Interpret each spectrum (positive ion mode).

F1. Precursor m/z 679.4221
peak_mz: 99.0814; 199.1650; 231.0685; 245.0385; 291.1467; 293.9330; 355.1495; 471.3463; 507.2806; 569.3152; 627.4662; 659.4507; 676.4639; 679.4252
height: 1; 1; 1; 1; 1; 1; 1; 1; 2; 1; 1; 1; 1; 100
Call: Best ion formula, uncertain: C32H64NaO13+. This ion alone may not settle the call. Retention 5.7 min.

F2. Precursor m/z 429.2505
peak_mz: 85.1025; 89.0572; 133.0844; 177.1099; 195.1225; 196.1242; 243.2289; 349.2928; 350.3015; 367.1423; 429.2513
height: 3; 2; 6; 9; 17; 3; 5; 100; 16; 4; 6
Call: Best ion formula, uncertain: C19H41O8S+. This ion alone may not settle the call. Retention 5.7 min.
Peaks: 133.0844: C6H13O3+; 195.1225: C8H19O5+; 349.2928: C19H41O5+; 429.2513: C19H41O8S+ precursor

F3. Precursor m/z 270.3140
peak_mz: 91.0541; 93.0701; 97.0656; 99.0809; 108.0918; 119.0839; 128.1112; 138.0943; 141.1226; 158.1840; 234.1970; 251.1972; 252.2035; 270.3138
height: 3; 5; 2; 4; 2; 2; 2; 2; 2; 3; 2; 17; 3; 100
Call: Best ion formula, uncertain: C18H40N+. This scan alone may not settle the call. Retention 5.7 min.

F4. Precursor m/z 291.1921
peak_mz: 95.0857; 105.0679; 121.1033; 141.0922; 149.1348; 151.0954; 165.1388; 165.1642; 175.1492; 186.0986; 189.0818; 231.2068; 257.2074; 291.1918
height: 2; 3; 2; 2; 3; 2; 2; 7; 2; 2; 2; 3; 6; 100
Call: Best ion formula, uncertain: C16H28NaO3+. This ion alone may not settle the call. Retention 5.7 min.

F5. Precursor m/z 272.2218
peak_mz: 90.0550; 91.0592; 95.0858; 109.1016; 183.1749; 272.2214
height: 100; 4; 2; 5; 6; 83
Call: [M+H]+ of C15H29NO3; probably 2-(dodecanoylamino)propanoic acid, CCCCCCCCCCCC(=O)NC(C)C(=O)O or a near isomer. Retention 5.7 min.
Peaks: 90.0550: C3H8NO2+; 109.1016: C8H13+; 183.1749: C12H23O+; 272.2214: C15H30NO3+ precursor
Ranked candidates for C15H29NO3 [M+H]+: 2-(dodecanoylamino)propanoic acid, CCCCCCCCCCCC(=O)NC(C)C(=O)O 0.41; N-Dodecanoyl-N-methylglycine, CCCCCCCCCCCC(=O)N(C)CC(=O)O 0.17; none of these 0.42

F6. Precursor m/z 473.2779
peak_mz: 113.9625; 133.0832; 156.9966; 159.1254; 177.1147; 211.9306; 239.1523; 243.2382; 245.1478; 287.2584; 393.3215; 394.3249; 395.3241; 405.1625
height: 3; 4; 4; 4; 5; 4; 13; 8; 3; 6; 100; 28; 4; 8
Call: Best ion formula, uncertain: C21H45O9S+. This ion alone may not settle the call. Retention 5.8 min.
Peaks: 156.9966: C2H5O8+; 287.2584: C17H35O3+; 393.3215: C21H45O6+

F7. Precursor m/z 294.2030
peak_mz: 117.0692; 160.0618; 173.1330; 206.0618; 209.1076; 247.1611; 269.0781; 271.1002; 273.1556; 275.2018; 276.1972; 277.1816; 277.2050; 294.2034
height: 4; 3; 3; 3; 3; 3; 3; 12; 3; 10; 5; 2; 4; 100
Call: Ion formula C15H29NNaO3+; adduct and structure open. This scan alone may not settle the call. Retention 5.8 min.

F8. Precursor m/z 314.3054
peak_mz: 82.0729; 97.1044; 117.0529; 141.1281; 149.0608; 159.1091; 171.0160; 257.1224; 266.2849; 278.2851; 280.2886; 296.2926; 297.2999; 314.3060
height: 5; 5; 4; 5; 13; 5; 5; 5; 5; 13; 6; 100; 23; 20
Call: Ion formula C19H40NO2+; adduct and structure open. This scan alone may not settle the call. Retention 5.8 min.
Peaks: 141.1281: C9H17O+; 266.2849: C18H36N+; 278.2851: C19H36N+; 296.2926: C19H38NO+; 314.3060: C19H40NO2+ precursor

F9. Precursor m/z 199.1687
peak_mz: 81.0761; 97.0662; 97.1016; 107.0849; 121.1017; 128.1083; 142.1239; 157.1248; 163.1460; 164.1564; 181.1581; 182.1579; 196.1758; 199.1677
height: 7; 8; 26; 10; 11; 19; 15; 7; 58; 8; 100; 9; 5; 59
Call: [M+H]+ of C12H22O2; probably gamma-Dodecalactone, CCCCCCCCC1CCC(=O)O1 or a near isomer. This scan alone may not settle the call. Retention 5.8 min.
Peaks: 97.1016: C7H13+; 107.0849: C8H11+; 121.1017: C9H13+; 181.1581: C12H21O+; 199.1677: C12H23O2+ precursor
Ranked candidates for C12H22O2 [M+H]+: 5-Dodecanolide, CCCCCCCC1CCCC(=O)O1 0.23; gamma-Dodecalactone, CCCCCCCCC1CCC(=O)O1 0.10; 7-Hexyloxepan-2-one, CCCCCCC1CCCCC(=O)O1 0.07; 10-Methylundecan-4-olide, CC(C)CCCCCC1CCC(=O)O1 0.04; none of these 0.56

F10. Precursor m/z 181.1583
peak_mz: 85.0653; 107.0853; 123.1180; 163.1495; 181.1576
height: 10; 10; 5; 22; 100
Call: Likely formula C12H20O ([M+H]+, ion C12H21O+). Retention 5.8 min.

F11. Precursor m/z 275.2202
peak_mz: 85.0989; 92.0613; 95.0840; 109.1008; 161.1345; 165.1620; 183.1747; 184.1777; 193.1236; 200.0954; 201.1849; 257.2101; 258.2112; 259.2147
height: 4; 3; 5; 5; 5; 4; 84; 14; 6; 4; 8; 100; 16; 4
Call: Lipid MG 12:0 (C15H30O4, [M+H]+); chains and positions are not fixed. This scan alone may not settle the call. Retention 5.8 min.
Peaks: 95.0840: C7H11+; 109.1008: C8H13+; 183.1747: C12H23O+; 201.1849: C12H25O2+; 257.2101: C15H29O3+

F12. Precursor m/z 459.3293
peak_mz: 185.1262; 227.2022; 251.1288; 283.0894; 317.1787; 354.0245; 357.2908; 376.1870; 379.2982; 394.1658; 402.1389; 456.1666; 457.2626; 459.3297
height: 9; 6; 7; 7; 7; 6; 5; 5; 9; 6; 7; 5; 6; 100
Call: Best ion formula, uncertain: C23H48NaO7+. This ion alone may not settle the call. Retention 5.8 min.

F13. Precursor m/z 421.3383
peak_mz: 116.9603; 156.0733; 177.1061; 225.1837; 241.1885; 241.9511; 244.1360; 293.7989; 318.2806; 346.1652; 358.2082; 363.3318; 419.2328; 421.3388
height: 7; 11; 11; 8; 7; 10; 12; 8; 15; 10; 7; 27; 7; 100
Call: Best ion formula, uncertain: C23H46N2NaO3+. This scan alone may not settle the call. Retention 5.8 min.

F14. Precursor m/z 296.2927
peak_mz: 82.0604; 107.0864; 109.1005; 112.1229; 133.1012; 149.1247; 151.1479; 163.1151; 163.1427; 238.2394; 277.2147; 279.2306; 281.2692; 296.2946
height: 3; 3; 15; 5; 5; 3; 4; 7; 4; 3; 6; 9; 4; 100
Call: Best ion formula, uncertain: C19H38NO+. This scan alone may not settle the call. Retention 5.9 min.

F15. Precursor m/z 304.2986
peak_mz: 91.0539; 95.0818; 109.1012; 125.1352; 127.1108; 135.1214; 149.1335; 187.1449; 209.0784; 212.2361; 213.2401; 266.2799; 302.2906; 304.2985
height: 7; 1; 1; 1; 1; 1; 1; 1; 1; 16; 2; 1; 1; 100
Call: Ion formula C21H38N+; adduct and structure open. This scan alone may not settle the call. Retention 5.9 min.
Peaks: 91.0539: C7H7+; 109.1012: C8H13+; 149.1335: C11H17+; 212.2361: C14H30N+; 304.2985: C21H38N+ precursor

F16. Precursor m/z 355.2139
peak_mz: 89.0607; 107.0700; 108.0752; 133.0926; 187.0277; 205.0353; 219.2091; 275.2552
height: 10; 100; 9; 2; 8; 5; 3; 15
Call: [M+H]+ of C16H34O6S; probably 2-(2-dodecoxyethoxy)ethyl hydrogen sulfate, CCCCCCCCCCCCOCCOCCOS(=O)(=O)O or a near isomer. Likely class: Organic sulfuric acids and derivatives. Retention 5.9 min.
Peaks: 89.0607: C4H9O2+; 107.0700: C4H11O3+; 187.0277: C4H11O6S+
Ranked candidates for C16H34O6S [M+H]+: 2-(2-dodecoxyethoxy)ethyl hydrogen sulfate, CCCCCCCCCCCCOCCOCCOS(=O)(=O)O 0.74; none of these 0.26

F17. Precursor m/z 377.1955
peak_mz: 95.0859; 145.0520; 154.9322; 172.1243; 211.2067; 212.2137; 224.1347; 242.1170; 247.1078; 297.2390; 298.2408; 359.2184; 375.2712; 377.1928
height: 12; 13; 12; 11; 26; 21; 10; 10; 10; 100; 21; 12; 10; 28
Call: Best ion formula, uncertain: C16H34NaO6S+. Retention 5.9 min.
Peaks: 95.0859: C7H11+; 211.2067: C14H27O+; 297.2390: C16H34NaO3+; 377.1928: C16H34NaO6S+ precursor
Ranked candidates for C16H34O6S [M+Na]+: 2-(2-dodecoxyethoxy)ethyl hydrogen sulfate, CCCCCCCCCCCCOCCOCCOS(=O)(=O)O 0.38; none of these 0.62

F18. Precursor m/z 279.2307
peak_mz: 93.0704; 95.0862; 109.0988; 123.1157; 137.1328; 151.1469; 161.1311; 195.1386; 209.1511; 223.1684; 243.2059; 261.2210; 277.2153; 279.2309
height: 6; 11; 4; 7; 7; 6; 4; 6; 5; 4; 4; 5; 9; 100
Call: Likely formula C18H30O2 ([M+H]+, ion C18H31O2+). Retention 5.9 min.
Peaks: 93.0704: C7H9+; 95.0862: C7H11+; 123.1157: C9H15+; 137.1328: C10H17+; 151.1469: C11H19+; 161.1311: C12H17+; 195.1386: C12H19O2+; 223.1684: C14H23O2+; 261.2210: C18H29O+; 279.2309: C18H31O2+ precursor

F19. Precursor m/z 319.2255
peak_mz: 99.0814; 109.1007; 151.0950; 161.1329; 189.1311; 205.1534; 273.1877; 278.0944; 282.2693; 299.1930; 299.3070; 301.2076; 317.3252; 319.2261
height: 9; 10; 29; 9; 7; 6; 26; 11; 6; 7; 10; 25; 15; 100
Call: Ion formula C20H31O3+; adduct and structure open. This scan alone may not settle the call. Retention 5.9 min.

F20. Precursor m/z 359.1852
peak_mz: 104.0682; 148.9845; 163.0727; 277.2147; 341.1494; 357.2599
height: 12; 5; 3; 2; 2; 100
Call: Best ion formula, uncertain: C16H32NaO5S+. This scan alone may not settle the call. Some main peaks are unassigned, so the spectrum may be mixed. Retention 5.9 min.

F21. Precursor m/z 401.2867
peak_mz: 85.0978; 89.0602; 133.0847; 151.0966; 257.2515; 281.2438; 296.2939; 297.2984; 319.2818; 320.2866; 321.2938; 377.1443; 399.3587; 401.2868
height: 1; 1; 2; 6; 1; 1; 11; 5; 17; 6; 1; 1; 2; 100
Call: Likely formula C20H42O6 ([M+Na]+, ion C20H42NaO6+). This ion alone may not settle the call. Retention 6.0 min.
Peaks: 89.0602: C4H9O2+; 133.0847: C6H13O3+; 151.0966: C6H15O4+; 281.2438: C16H34NaO2+; 319.2818: C18H39O4+; 401.2868: C20H42NaO6+ precursor

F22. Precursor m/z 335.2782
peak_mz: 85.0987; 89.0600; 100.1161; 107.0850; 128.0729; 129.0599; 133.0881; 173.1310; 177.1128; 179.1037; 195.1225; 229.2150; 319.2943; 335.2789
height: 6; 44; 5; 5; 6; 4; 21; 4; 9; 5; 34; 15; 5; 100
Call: Likely formula C18H38O5 ([M+H]+, ion C18H39O5+). This scan alone may not settle the call. Retention 6.0 min.
Peaks: 107.0850: C8H11+; 173.1310: C13H17+; 195.1225: C8H19O5+; 229.2150: C14H29O2+; 335.2789: C18H39O5+ precursor
Ranked candidates for C18H38O5 [M+H]+: 2-[2-[2-(2-decoxyethoxy)ethoxy]ethoxy]ethanol, CCCCCCCCCCOCCOCCOCCOCCO 0.31; 2-[2-[2-[2-(3-methylnonoxy)ethoxy]ethoxy]ethoxy]ethanol, CCCCCCC(C)CCOCCOCCOCCOCCO 0.03; 2-[2-[2-[2-(2-methylnonoxy)ethoxy]ethoxy]ethoxy]ethanol, CCCCCCCC(C)COCCOCCOCCOCCO 0.03; 2-[2-[2-[2-(6-methylnonoxy)ethoxy]ethoxy]ethoxy]ethanol, CCCC(C)CCCCCOCCOCCOCCOCCO 0.03; none of these 0.60

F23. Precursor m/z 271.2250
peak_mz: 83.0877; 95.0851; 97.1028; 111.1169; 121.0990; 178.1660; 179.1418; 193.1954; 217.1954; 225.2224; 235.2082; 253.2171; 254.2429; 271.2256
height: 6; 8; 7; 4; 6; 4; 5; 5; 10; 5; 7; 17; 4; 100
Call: Likely formula C16H30O3 ([M+H]+, ion C16H31O3+). Retention 6.0 min.
Peaks: 95.0851: C7H11+; 111.1169: C8H15+; 193.1954: C14H25+; 217.1954: C16H25+; 225.2224: C15H29O+; 253.2171: C16H29O2+; 271.2256: C16H31O3+ precursor

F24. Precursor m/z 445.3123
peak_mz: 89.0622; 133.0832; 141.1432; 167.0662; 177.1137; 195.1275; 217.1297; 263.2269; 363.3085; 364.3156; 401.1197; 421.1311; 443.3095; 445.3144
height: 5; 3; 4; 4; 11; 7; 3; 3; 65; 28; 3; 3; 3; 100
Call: Likely formula C22H46O7 ([M+Na]+, ion C22H46NaO7+). This ion alone may not settle the call. Retention 6.0 min.
Peaks: 363.3085: C20H43O5+

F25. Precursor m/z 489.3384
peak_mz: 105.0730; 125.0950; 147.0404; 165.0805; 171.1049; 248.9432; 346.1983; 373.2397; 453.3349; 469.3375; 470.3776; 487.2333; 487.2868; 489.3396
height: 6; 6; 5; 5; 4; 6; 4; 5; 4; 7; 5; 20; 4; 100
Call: Best ion formula, uncertain: C24H50NaO8+. This ion alone may not settle the call. Retention 6.0 min.

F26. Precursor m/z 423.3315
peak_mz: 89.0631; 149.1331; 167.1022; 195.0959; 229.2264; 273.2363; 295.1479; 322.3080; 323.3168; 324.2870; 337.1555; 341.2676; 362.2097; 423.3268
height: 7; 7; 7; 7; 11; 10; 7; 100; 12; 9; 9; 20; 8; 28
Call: Best ion formula, uncertain: C22H47O7+. This scan alone may not settle the call. Retention 6.0 min.

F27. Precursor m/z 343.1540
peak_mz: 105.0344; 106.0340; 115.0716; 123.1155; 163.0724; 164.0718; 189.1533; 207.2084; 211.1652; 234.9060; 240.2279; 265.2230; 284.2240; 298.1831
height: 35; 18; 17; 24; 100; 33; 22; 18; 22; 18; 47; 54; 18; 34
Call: Best ion formula, uncertain: C20H23O5+. Some main peaks are unassigned, so the spectrum may be mixed. Retention 6.0 min.

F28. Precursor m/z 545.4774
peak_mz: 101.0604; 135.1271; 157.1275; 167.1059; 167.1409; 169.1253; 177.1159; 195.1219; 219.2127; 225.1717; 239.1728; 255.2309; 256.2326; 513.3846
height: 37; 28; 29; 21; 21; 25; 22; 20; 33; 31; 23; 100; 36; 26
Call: Best ion formula, uncertain: C32H65O6+. Some main peaks are unassigned, so the spectrum may be mixed. Retention 6.0 min.

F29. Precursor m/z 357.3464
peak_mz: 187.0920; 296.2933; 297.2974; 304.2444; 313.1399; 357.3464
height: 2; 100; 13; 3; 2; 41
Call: Best ion formula, uncertain: C21H45N2O2+. This ion alone may not settle the call. Retention 6.0 min.
Peaks: 296.2933: C19H38NO+; 357.3464: C21H45N2O2+ precursor

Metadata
Organism or sample type: Homo sapiens
Acquired on: maXis
Preparation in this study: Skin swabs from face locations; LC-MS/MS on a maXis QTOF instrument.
Treatment: Colgate facial cleanser
Material: facial skin swab
Time: day 14, 84 hours after use
Study: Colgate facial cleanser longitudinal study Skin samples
